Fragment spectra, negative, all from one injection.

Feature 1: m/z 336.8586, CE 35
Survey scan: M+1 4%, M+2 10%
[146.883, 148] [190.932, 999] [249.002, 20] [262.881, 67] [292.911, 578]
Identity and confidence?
Reads as inorganic or metal-containing ion. Elutes at 312 s.

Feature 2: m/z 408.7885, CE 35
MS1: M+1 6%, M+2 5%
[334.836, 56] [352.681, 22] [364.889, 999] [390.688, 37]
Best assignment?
Reads as inorganic or metal-containing ion. Elutes at 312 s.

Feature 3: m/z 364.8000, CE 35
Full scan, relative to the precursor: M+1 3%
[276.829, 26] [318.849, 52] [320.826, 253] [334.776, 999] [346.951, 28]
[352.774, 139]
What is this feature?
Reads as inorganic or metal-containing ion. Elutes at 313 s.

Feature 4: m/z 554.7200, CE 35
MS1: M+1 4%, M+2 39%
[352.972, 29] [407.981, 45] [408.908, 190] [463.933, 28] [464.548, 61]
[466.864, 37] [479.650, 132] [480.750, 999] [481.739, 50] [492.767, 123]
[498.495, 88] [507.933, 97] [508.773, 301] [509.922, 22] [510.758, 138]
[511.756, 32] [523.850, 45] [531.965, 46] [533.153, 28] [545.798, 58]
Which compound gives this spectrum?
Reads as inorganic or metal-containing ion. Elutes at 313 s.

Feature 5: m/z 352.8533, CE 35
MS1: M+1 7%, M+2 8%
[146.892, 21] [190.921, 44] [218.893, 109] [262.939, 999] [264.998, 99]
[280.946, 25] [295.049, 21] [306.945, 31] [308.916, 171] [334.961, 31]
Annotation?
Reads as inorganic or metal-containing ion. Elutes at 315 s.

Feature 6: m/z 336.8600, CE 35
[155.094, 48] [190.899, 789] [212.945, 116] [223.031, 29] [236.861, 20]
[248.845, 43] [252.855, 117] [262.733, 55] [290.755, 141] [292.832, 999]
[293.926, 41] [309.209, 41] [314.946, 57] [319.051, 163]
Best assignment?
Reads as inorganic or metal-containing ion. Elutes at 316 s.

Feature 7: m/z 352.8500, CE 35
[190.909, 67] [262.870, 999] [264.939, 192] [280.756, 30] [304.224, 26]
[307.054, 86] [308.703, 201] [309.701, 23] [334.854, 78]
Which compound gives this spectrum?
Reads as inorganic or metal-containing ion. Elutes at 319 s.

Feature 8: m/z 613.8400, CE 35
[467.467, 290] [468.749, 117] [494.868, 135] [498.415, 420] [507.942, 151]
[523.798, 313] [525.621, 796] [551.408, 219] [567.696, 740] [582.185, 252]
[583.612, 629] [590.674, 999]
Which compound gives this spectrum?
Reads as inorganic or metal-containing ion. The spectrum may be mixed. Elutes at 335 s.

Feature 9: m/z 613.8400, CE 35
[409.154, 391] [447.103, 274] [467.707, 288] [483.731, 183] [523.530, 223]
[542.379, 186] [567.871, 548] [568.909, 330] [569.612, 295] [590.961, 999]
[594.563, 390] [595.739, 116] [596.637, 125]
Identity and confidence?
Reads as inorganic or metal-containing ion. The spectrum may be mixed. Elutes at 345 s.

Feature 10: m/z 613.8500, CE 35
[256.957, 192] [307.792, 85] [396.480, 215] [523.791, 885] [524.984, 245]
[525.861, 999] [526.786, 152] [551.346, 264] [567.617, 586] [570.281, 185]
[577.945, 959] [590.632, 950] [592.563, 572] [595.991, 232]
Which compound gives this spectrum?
Reads as inorganic or metal-containing ion. The spectrum may be mixed. Elutes at 348 s.

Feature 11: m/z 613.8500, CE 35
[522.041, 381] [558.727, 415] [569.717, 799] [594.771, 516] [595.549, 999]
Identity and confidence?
Reads as inorganic or metal-containing ion. The spectrum may be mixed. Elutes at 370 s.

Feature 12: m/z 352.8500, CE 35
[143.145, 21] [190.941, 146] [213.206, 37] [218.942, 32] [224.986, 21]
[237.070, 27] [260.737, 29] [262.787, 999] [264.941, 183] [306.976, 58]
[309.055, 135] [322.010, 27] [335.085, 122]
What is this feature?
Reads as inorganic or metal-containing ion. Elutes at 373 s.

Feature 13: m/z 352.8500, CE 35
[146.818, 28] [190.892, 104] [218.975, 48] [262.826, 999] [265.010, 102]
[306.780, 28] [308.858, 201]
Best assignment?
Reads as inorganic or metal-containing ion. Elutes at 397 s.

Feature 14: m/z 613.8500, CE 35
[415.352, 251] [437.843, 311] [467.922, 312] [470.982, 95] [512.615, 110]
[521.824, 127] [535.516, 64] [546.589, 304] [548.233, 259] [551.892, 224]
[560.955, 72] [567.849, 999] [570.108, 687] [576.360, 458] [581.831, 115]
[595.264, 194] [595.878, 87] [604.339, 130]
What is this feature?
Reads as inorganic or metal-containing ion. Elutes at 409 s.

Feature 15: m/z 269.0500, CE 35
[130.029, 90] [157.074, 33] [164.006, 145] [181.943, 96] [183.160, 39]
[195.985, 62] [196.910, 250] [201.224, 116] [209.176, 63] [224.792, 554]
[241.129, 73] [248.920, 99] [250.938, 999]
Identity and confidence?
Reads as inorganic or metal-containing ion. Elutes at 409 s.

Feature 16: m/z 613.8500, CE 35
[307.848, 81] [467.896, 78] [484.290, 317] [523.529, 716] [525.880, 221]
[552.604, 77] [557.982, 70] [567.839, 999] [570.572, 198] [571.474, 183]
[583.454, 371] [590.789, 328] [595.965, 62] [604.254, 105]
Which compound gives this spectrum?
Reads as inorganic or metal-containing ion. The spectrum may be mixed. Elutes at 414 s.

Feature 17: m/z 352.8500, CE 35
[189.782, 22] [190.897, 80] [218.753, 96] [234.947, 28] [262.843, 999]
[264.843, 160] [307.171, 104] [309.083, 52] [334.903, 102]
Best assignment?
Reads as inorganic or metal-containing ion. Elutes at 427 s.

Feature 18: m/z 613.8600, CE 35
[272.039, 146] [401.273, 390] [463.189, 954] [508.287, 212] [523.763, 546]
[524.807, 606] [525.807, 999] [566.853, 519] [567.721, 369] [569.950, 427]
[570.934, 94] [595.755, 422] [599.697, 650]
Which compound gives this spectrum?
Reads as inorganic or metal-containing ion. The spectrum may be mixed. Elutes at 446 s.

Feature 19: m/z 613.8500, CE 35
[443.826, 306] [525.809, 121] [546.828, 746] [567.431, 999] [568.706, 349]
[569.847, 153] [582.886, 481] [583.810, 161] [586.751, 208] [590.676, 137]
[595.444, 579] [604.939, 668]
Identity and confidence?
Reads as inorganic or metal-containing ion. The spectrum may be mixed. Elutes at 454 s.

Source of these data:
Listed for the study as a whole: food metagenome, blank sample
Instrument: LTQ-FT (Thermo Fisher Scientific)
This injection: organism: food metagenome; food: Natto
Study: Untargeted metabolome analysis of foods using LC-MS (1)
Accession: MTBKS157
